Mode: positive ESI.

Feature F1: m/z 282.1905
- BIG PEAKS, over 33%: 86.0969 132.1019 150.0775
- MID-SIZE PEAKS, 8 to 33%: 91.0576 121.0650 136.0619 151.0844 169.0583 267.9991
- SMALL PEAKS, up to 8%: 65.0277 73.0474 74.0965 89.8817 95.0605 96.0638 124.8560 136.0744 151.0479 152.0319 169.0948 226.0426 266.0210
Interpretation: By mass alone: 132.1019 C6H14NO2+, 121.0650 C8H9O+, 86.0969 C5H12N+. Possible markers: 86.0969 (leucine or isoleucine immonium). Eluted at 20 s.

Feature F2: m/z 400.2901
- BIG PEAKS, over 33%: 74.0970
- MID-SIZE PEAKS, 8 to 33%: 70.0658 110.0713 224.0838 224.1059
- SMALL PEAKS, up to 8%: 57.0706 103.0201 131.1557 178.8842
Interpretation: By mass alone: 110.0713 C5H8N3+, 74.0970 C4H12N+. Possible markers: 110.0713 (histidine immonium). Eluted at 89 s.

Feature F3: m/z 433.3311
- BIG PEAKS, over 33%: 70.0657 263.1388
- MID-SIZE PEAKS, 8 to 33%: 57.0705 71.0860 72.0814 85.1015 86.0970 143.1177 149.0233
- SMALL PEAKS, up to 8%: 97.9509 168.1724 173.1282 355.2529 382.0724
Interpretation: By mass alone: 173.1282 C8H17N2O2+, 143.1177 C7H15N2O+, 86.0970 C5H12N+, 85.1015 C6H13+, 71.0860 C5H11+, 70.0657 C4H8N+. Possible markers: 86.0970 (leucine or isoleucine immonium), 70.0657 (proline immonium). Eluted at 91 s.

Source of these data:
Listed for the study as a whole: Botrytis cinerea, Bacillus subtilis
Instrument: Q Exactive HF
Study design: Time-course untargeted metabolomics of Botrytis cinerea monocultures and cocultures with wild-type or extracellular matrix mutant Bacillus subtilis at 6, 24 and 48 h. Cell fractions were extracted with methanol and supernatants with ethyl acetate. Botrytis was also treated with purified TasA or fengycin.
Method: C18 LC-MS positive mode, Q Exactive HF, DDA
Dataset: Botrytis-Bacillus - Interaction
Accession: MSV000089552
